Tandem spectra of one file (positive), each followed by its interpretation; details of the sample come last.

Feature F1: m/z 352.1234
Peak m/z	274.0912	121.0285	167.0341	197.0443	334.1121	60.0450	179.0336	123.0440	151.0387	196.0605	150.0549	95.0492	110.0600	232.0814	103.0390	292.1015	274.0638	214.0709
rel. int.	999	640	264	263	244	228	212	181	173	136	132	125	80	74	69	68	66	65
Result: Ion C13H22NO10+, likely [M+H]+ of C13H21NO10; structure open. Class: Organooxygen compounds. (p = 0.94). Observed at 2321 s.
Possible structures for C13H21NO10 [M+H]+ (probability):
- N-Acetyl-9-O-acetylneuraminic acid, CC(=O)NC1C(O)CC(O)(C(=O)O)OC1C(O)C(O)COC(C)=O, p=0.28
- CC(=O)NC1C(OC(C)=O)CC(O)(C(=O)O)OC1C(O)C(O)CO, p=0.12
- 7-O-Acetyl-N-acetylneuraminic acid, CC(=O)NC1C(O)CC(O)(C(=O)O)OC1C(OC(C)=O)C(O)CO, p=0.07
- CC(=O)NC1C(O)CC(OC(C)=O)(C(=O)O)OC1C(O)C(O)CO, p=0.04
- CC(=O)N(C(C)=O)C1C(O)CC(O)(C(=O)O)OC1C(O)C(O)CO, p=0.03
- not listed, p=0.46
Peak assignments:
- m/z 60.0450 C2H6NO+
- m/z 95.0492 C6H7O+
- m/z 103.0390 C4H7O3+
- m/z 110.0600 C6H8NO+
- m/z 121.0285 C7H5O2+
- m/z 123.0440 C7H7O2+
- m/z 150.0549 C8H8NO2+
- m/z 151.0387 C8H7O3+
- m/z 167.0341 C8H7O4+
- m/z 179.0336 C9H7O4+
- m/z 214.0709 C9H12NO5+
- m/z 232.0814 C9H14NO6+

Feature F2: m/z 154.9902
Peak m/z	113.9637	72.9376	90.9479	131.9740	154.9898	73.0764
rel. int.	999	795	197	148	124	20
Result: Reads as inorganic or metal-containing ion. (p = 0.80). Observed at 2318 s.

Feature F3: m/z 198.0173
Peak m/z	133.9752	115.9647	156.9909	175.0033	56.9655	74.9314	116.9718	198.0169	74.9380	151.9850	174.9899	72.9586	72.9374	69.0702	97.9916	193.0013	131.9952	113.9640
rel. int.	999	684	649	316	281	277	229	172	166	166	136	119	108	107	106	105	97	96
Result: Reads as inorganic or metal-containing ion. (p = 0.80). Observed at 2317 s.

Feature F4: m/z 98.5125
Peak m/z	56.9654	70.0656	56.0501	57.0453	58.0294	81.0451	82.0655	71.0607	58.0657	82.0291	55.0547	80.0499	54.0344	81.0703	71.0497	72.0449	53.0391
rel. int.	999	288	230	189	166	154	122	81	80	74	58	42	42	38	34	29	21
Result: Unknown. Observed at 2307 s.

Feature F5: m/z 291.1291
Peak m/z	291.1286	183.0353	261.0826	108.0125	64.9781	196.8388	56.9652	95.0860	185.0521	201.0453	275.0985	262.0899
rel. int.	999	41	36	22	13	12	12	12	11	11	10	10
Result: Likely Ethyltriphenylphosphonium, CC[P+](c1ccccc1)(c1ccccc1)c1ccccc1 (C20H20P, [M]+). Class: Benzene and substituted derivatives. (p = 0.86). Observed at 2325 s.
Possible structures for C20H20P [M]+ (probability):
- Ethyltriphenylphosphonium, CC[P+](c1ccccc1)(c1ccccc1)c1ccccc1, p=0.86
- not listed, p=0.14
Peak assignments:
- m/z 108.0125 C6H5P+•
- m/z 183.0353 C12H8P+
- m/z 185.0521 C12H10P+
- m/z 261.0826 C18H14P+ (loss of C2H6)
- m/z 262.0899 C18H15P+•
- m/z 275.0985 C19H16P+ (loss of CH4)
- m/z 291.1286 precursor

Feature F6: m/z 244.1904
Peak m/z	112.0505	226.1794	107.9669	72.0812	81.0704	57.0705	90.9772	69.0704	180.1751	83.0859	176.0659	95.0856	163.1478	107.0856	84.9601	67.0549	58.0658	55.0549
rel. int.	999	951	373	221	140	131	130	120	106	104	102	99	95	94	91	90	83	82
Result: Ion formula C13H26NO3+; adduct and structure open. (p = 1.00). Observed at 2332 s.
Peak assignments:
- m/z 55.0549 C4H7+
- m/z 57.0705 C4H9+
- m/z 58.0658 C3H8N+
- m/z 67.0549 C5H7+
- m/z 69.0704 C5H9+
- m/z 72.0812 C4H10N+
- m/z 81.0704 C6H9+
- m/z 83.0859 C6H11+
- m/z 95.0856 C7H11+
- m/z 107.0856 C8H11+
- m/z 163.1478 C12H19+ (loss of CH7NO3)
- m/z 180.1751 C12H22N+ (loss of CH2O2 + H2O)
- m/z 226.1794 C13H24NO2+ (loss of H2O)

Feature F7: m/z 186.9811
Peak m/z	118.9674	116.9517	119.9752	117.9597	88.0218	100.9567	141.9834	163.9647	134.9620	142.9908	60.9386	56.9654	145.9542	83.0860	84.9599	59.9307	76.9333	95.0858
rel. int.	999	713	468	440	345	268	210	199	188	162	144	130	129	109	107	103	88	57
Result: Reads as inorganic or metal-containing ion. (p = 0.80). Observed at 2312 s.

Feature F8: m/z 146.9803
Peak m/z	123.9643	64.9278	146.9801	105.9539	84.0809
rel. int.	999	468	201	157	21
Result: Reads as inorganic or metal-containing ion. (p = 0.80). Observed at 2308 s.

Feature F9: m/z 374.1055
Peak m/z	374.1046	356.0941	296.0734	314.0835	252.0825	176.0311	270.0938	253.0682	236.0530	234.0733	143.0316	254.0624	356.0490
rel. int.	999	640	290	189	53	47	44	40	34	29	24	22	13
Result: Ion C13H21NNaO10+, likely [M+Na]+ of C13H21NO10; structure open. Observed at 2325 s.

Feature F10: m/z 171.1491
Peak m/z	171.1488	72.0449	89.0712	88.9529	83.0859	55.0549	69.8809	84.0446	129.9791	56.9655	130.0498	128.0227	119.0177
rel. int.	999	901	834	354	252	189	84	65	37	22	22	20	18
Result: [M+H]+ of C9H18N2O; best candidate, uncertain: 3-Cyclohexyl-1,1-dimethylurea, CN(C)C(=O)NC1CCCCC1. (p = 0.56). Observed at 2328 s.
Possible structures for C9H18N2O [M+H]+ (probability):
- 3-Cyclohexyl-1,1-dimethylurea, CN(C)C(=O)NC1CCCCC1, p=0.56
- not listed, p=0.44
Peak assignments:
- m/z 55.0549 C4H7+
- m/z 72.0449 C3H6NO+ (loss of C6H13N)
- m/z 83.0859 C6H11+ (loss of C3H8N2O)
- m/z 84.0446 C4H6NO+ (loss of C5H13N)
- m/z 89.0712 C3H9N2O+ (loss of C6H10)
- m/z 171.1488 precursor

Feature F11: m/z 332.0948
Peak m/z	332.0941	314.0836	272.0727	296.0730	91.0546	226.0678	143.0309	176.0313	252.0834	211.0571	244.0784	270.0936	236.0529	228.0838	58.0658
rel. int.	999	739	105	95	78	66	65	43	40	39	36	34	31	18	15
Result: Ion formula C11H19NNaO9+; adduct and structure open. Observed at 2310 s.

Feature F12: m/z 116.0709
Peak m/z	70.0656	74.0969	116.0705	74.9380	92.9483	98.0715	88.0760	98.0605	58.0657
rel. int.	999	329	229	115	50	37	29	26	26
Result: [M+H]+ of C5H9NO2; probably Proline, O=C(O)C1CCCN1 or a near isomer. Class: Carboxylic acids and derivatives. (p = 0.81). Observed at 2311 s.
Possible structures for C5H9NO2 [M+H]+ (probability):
- Proline, O=C(O)C1CCCN1, p=0.40
- 2-(prop-1-enylamino)acetic acid, CC=CNCC(=O)O, p=0.03
- not listed, p=0.57
Peak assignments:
- m/z 70.0656 C4H8N+ (loss of CH2O2)
- m/z 116.0705 precursor

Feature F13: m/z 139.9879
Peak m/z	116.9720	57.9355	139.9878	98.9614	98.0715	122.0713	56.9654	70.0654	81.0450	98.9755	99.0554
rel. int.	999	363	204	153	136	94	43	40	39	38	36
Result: Unknown. Observed at 2320 s.

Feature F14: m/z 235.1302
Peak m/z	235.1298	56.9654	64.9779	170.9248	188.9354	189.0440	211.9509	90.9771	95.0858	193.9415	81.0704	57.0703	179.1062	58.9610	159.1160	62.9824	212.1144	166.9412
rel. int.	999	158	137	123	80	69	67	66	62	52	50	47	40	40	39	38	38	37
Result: Best ion formula, uncertain: C12H20NaO3+. The call may need more than this one scan. Observed at 2308 s.

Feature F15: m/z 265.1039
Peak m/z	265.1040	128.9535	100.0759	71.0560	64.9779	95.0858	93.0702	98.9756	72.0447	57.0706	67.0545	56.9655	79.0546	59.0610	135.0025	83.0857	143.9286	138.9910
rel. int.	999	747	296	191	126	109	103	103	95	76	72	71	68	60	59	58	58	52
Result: Fragments with one fitting formula: 100.0759 C5H10NO+, 95.0858 C7H11+, 93.0702 C7H9+, 83.0857 C6H11+, 79.0546 C6H7+, 72.0447 C3H6NO+, 67.0545 C5H7+. Observed at 2320 s.

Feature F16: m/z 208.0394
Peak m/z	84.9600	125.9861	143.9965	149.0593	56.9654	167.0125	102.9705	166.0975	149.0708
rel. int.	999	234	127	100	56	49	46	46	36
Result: Reads as inorganic or metal-containing ion. (p = 0.80). Observed at 2314 s.

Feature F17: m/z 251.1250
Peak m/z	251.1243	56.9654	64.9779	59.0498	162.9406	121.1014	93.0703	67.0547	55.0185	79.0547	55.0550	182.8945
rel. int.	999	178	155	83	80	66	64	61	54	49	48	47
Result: Ion formula C12H20NaO4+; adduct and structure open. This scan alone may not settle the call. Observed at 2321 s.

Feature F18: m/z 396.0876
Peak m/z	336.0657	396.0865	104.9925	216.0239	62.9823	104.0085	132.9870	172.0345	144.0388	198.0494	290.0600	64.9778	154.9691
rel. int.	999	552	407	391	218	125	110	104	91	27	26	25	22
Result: Losses from the precursor: C2H4O2 to 336.0657, C6H12O6 to 216.0239. Observed at 2317 s.

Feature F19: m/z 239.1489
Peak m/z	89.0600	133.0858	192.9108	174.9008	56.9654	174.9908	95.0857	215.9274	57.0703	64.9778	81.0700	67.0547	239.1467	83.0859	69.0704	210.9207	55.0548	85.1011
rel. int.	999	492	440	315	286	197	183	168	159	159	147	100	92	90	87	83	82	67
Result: [M+H]+ of C10H22O6; best candidate, uncertain: pentaethylene glycol, OCCOCCOCCOCCOCCO. (p = 0.62). Observed at 2331 s.
Possible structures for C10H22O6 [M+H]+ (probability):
- pentaethylene glycol, OCCOCCOCCOCCOCCO, p=0.62
- not listed, p=0.38
Peak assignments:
- m/z 55.0548 C4H7+
- m/z 57.0703 C4H9+
- m/z 67.0547 C5H7+
- m/z 69.0704 C5H9+
- m/z 81.0700 C6H9+
- m/z 83.0859 C6H11+
- m/z 85.1011 C6H13+
- m/z 89.0600 C4H9O2+
- m/z 95.0857 C7H11+
- m/z 133.0858 C6H13O3+
- m/z 239.1467 precursor

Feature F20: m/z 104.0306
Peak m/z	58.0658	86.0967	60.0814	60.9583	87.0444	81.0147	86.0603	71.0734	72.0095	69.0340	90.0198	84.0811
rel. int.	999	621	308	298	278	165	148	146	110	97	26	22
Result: Unknown. Observed at 2326 s.

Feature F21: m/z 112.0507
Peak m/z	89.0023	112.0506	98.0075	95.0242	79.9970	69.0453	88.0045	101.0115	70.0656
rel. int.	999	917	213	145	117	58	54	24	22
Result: Best ion formula, uncertain: C4H6N3O+. Much of the strong signal is not assigned to this ion. Observed at 2318 s.

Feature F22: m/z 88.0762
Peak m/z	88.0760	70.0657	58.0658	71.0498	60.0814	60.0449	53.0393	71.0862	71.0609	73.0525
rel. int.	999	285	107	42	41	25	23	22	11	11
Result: Ion C4H10NO+, likely [M+H]+ of C4H9NO; structure open. (p = 0.82). Observed at 2315 s.
Possible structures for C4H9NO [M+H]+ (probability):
- 2-methylazetidin-2-ol, CC1(O)CCN1, p=0.07
- 3-aminobut-3-en-2-ol, C=C(N)C(C)O, p=0.05
- 1-imino-2-methylpropan-2-ol, CC(C)(O)C=N, p=0.03
- not listed, p=0.85
Peak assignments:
- m/z 53.0393 C4H5+ (loss of H2O + NH3)
- m/z 58.0658 C3H8N+ (loss of CH2O)
- m/z 60.0449 C2H6NO+ (loss of C2H4)
- m/z 60.0814 C3H10N+ (loss of CO)
- m/z 70.0657 C4H8N+ (loss of H2O)
- m/z 71.0498 C4H7O+ (loss of NH3)
- m/z 88.0760 precursor

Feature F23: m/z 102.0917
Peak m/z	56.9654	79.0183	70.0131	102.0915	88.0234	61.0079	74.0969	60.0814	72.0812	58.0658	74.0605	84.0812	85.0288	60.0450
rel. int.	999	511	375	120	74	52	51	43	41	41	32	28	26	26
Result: Fragments with one fitting formula: 74.0969 C4H12N+. Observed at 2331 s.

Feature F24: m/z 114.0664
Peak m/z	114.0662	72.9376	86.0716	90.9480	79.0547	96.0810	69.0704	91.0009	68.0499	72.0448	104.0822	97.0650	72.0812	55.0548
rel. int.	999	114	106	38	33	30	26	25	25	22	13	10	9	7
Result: Ion formula C4H8N3O+; adduct and structure open. Observed at 2327 s.

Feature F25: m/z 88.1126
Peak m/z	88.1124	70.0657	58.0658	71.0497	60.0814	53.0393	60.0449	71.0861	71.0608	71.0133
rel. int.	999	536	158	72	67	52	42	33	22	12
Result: Ion C5H14N+, likely [M+H]+ of C5H13N; structure open. Observed at 2308 s.

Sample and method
Instrument: Q Exactive Plus
This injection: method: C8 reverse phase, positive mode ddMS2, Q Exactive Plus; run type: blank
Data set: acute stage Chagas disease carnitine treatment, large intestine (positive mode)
